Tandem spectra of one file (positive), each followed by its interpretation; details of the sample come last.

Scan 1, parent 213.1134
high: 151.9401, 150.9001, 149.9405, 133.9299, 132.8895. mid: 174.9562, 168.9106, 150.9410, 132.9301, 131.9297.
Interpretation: Likely inorganic or metal-containing ion. Retention 4.4 min.

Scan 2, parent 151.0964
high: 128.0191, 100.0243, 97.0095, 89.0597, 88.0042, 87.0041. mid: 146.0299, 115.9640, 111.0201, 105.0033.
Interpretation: [M+H]+ of C6H14O4; best candidate, uncertain: Triethylene glycol, OCCOCCOCCO. Some main peaks are unassigned, so the spectrum may be mixed. Retention 4.4 min.

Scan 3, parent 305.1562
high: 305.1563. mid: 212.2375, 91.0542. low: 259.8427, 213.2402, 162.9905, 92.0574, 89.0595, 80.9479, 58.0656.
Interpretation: Composition C12H26NaO7+; not identified further. Another ion of the same compound would help confirm this. Retention 4.4 min.

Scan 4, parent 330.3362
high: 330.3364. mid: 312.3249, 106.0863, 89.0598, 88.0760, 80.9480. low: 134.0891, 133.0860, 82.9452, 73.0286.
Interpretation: Composition C20H44NO2+; not identified further. Retention 4.4 min.
Peak formulas, by exact mass: 330.3364: precursor; 312.3249: C20H42NO+ loss of H2O; 73.0286: C3H5O2+

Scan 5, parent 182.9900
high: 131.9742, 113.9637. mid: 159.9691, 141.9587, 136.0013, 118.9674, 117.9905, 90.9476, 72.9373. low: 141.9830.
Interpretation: Likely inorganic or metal-containing ion. Retention 4.4 min.

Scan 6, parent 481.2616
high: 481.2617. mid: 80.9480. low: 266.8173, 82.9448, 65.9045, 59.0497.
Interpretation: Composition C20H42NaO11+; not identified further. Another ion of the same compound would help confirm this. Retention 4.4 min.

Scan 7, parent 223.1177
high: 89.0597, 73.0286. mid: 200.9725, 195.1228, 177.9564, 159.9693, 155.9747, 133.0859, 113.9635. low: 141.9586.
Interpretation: [M+H]+ of C9H18O6; best candidate, uncertain: 2-[2-[2-(2-hydroxyethoxy)ethoxy]ethoxy]ethyl formate, O=COCCOCCOCCOCCO. Class: Carboxylic acids and derivatives. Retention 4.4 min.
Peak formulas, by exact mass: 195.1228: C8H19O5+ loss of CO; 89.0597: C4H9O2+ loss of C5H10O4; 73.0286: C3H5O2+ loss of C6H14O4
Structure candidates for C9H18O6 [M+H]+, most likely first: 2-[2-[2-(2-hydroxyethoxy)ethoxy]ethoxy]ethyl formate, O=COCCOCCOCCOCCO 50%; none of these 50%

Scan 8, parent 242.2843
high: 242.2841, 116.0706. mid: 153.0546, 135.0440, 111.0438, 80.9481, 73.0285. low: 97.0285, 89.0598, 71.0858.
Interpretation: Composition C16H36N+; not identified further. Retention 4.3 min.

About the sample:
Acquired on: Q Exactive
Preparation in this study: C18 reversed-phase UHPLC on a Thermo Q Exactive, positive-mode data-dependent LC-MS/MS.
Run type: standard
Method: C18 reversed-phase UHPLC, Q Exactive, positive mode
Material: standard mix
Title: EMP 500 Metabolomics
